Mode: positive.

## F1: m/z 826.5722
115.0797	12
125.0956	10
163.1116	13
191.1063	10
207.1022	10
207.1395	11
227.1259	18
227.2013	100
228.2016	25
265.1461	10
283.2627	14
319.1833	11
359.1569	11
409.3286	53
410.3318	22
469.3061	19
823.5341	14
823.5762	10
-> Unassigned. Observed at 526 s.

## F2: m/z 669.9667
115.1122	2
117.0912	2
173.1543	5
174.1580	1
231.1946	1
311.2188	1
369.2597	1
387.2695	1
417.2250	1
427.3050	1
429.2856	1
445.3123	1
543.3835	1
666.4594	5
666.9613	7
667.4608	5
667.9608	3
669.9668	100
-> Low-mass fragments fit 173.1543 C10H21O2+, 115.1122 C7H15O+. Observed at 528 s.

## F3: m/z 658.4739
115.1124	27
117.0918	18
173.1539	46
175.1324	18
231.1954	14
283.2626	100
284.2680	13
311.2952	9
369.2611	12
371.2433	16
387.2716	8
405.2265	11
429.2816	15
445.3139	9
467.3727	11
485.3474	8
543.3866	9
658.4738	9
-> Low-mass fragments fit 117.0918 C6H13O2+, 115.1124 C7H15O+. Observed at 528 s.

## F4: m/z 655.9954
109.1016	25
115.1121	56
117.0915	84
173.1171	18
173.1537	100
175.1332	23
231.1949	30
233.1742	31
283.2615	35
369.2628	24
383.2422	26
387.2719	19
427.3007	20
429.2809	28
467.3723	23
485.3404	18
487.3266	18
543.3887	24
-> Low-mass fragments fit 117.0915 C6H13O2+, 115.1121 C7H15O+, 109.1016 C8H13+. Observed at 529 s.

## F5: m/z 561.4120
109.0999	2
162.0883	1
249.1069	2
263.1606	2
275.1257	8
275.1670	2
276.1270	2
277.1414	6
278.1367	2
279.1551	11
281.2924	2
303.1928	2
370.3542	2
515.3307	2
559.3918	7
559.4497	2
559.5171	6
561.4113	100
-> Ion formula probably C32H58NaO6+. This ion alone may not settle the call. Observed at 533 s.

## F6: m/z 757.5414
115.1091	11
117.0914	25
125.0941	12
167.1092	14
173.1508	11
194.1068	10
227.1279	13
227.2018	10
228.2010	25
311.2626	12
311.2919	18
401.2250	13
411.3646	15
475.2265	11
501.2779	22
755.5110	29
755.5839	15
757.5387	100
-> Ion formula C40H78NaO11+; adduct and structure open. This ion alone may not settle the call. Observed at 533 s.

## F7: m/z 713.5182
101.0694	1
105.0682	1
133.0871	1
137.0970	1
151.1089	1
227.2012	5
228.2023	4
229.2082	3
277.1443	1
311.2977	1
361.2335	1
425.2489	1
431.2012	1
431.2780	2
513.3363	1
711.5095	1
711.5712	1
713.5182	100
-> Ion formula probably C38H74NaO10+. This ion alone may not settle the call. Observed at 535 s.

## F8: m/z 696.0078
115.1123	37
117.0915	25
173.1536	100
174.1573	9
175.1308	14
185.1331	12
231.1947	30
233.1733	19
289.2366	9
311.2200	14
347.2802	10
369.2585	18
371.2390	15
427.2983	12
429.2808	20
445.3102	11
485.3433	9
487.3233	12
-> Low-mass fragments fit 117.0915 C6H13O2+, 115.1123 C7H15O+. Observed at 538 s.

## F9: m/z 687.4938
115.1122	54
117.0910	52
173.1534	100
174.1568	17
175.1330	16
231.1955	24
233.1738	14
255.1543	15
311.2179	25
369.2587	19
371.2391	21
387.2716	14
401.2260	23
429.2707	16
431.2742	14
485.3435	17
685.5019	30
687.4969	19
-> Low-mass fragments fit 115.1122 C7H15O+. Observed at 540 s.

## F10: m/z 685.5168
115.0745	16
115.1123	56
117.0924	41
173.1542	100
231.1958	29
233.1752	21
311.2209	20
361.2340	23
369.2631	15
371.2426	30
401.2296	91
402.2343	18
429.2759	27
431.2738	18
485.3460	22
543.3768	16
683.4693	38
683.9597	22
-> Low-mass fragments fit 173.1542 C10H21O2+, 115.1123 C7H15O+. Observed at 541 s.

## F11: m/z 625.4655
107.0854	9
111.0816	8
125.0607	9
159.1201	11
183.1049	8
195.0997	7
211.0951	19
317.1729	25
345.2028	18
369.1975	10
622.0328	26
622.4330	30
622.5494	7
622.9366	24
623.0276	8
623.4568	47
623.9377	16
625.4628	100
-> Ion formula probably C34H66NaO8+. This ion alone may not settle the call. Much of the strong signal is not assigned to this ion. Observed at 541 s.

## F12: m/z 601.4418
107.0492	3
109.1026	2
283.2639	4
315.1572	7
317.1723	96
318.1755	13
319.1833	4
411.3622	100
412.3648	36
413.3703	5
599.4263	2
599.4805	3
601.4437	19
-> Ion formula probably C37H61O6+. This scan alone may not settle the call. Observed at 544 s.

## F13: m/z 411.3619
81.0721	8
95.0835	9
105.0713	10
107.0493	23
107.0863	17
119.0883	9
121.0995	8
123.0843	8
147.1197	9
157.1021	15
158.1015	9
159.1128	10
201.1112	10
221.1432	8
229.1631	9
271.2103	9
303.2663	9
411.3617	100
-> Ion formula probably C29H47O+. Observed at 545 s.

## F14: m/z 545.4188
90.9764	3
105.0724	3
151.1154	4
159.0831	3
159.1157	5
217.1206	7
231.1031	4
233.1159	65	C14H17O3+
234.1185	8
235.1341	8	C14H19O3+
261.1480	14	C16H21O3+
263.1631	100	C16H23O3+
264.0453	3
264.1681	24
265.1646	4
283.1710	3
340.9690	3
545.4181	30	C34H57O5+ (precursor)
-> Ion formula probably C34H57O5+. This scan alone may not settle the call. (p = 0.79). Observed at 548 s.

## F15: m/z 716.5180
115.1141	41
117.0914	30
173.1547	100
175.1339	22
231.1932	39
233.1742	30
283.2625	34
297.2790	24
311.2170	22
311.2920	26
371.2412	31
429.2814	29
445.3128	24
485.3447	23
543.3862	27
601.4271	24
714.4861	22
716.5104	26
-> Low-mass fragments fit 173.1547 C10H21O2+, 117.0914 C6H13O2+. Observed at 550 s.

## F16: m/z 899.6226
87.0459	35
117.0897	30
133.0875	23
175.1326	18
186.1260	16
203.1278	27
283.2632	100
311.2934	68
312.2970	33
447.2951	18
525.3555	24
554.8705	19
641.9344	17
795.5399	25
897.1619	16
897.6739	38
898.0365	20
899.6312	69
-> Not annotated. Observed at 554 s.

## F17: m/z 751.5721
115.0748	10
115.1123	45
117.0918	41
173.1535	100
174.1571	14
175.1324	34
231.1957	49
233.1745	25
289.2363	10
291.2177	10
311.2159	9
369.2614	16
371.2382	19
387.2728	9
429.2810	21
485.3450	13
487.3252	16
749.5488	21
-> Candidate ion formulas, none certain: C44H79O9+ (score 0.63, explains 79%). If right, neutral C44H78O9, [M+H]+. Under C44H79O9+: fragment formulas: 487.3252 C26H47O8+, 485.3450 C27H49O7+, 387.2728 C21H39O6+, 371.2382 C27H31O+, 369.2614 C21H37O5+, 291.2177 C15H31O5+, 289.2363 C16H33O4+, 233.1745 C12H25O4+, 231.1957 C13H27O3+, 175.1324 C9H19O3+, 173.1535 C10H21O2+, 117.0918 C6H13O2+, 115.1123 C7H15O+, 115.0748 C6H11O2+. Observed at 556 s.

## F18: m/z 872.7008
85.1027	9
87.0452	13
89.0599	32
117.0894	9
133.0857	100
175.0976	10	C8H15O4+
177.1111	72
178.1150	12
219.1271	10
221.1367	19
311.2915	12
353.3766	9	C24H49O+
397.4028	15	C26H53O2+
441.4257	9
855.6760	28	C46H95O13+
856.6721	14	C45H94NO13+
869.6053	13
872.6995	65	C46H98NO13+ (precursor)
-> Ion formula probably C46H98NO13+. (p = 0.51). Observed at 560 s.

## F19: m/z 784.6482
89.0598	18
115.1122	17	C7H15O+
133.0867	75
173.1527	15	C10H21O2+
177.1123	56
221.1381	15
283.2623	74
284.2684	15
311.2947	100	C20H39O2+
312.2967	24
397.4010	12
459.2762	12
767.6193	18
768.6252	15
782.5423	30
782.8745	16
783.0438	15
784.6487	31	C42H90NO11+ (precursor)
-> Ion formula probably C42H90NO11+. This scan alone may not settle the call. (p = 0.73). Observed at 563 s.
Candidates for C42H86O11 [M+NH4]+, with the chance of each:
0.09 CCCCCCCCCCCCCCCCOCCOCCOCCOCCOCCOCCOCCOCCOCCOCCOCCCCCC
0.05 CCCCCCCCCCCCCCCCCCCCCCOCCOCCOCCOCCOCCOCCOCCOCCOCCOCCO
0.04 CCCCCCCCCCCCOCCOCCOCCOCCOCCOCCOCCOCCOCCOCCOCCCCCCCCCC
0.82 none of these

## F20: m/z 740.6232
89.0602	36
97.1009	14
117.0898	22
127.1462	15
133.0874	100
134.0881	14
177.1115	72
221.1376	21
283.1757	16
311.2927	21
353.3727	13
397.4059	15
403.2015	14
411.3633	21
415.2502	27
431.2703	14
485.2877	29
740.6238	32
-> Ion formula probably C40H86NO10+. Observed at 565 s.

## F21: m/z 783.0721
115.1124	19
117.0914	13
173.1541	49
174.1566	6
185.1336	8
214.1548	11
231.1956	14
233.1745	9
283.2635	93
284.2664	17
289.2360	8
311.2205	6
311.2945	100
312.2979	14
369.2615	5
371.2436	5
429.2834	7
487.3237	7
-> Low-mass fragments fit 173.1541 C10H21O2+, 117.0914 C6H13O2+, 115.1124 C7H15O+. Observed at 568 s.

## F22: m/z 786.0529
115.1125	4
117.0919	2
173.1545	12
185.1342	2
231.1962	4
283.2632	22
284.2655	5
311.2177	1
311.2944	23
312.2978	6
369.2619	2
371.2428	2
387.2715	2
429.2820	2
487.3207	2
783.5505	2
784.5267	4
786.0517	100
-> Low-mass fragments fit 173.1545 C10H21O2+, 117.0919 C6H13O2+, 115.1125 C7H15O+. Observed at 569 s.

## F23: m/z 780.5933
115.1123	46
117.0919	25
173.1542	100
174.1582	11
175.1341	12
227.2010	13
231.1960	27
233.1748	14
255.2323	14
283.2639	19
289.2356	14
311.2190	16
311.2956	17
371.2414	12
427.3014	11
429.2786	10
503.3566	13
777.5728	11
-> Low-mass fragments fit 173.1542 C10H21O2+, 117.0919 C6H13O2+, 115.1123 C7H15O+. Observed at 572 s.

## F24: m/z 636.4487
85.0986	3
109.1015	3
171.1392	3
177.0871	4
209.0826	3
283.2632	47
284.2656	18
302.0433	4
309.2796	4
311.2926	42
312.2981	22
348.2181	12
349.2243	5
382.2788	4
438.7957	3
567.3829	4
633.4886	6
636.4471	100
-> Low-mass fragments fit 171.1392 C10H19O2+, 109.1015 C8H13+. Observed at 593 s.

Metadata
Sample origin: Homo sapiens
Acquired on: maXis
Study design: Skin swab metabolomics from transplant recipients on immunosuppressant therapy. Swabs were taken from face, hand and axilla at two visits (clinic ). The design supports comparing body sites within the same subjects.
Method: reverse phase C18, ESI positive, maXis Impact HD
Material: hand skin swab
Treatment: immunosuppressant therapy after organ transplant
Side: Left
Extract: methanol 100%
Time: clinic visit
Clinical group: transplant recipients, chronic illness
Title: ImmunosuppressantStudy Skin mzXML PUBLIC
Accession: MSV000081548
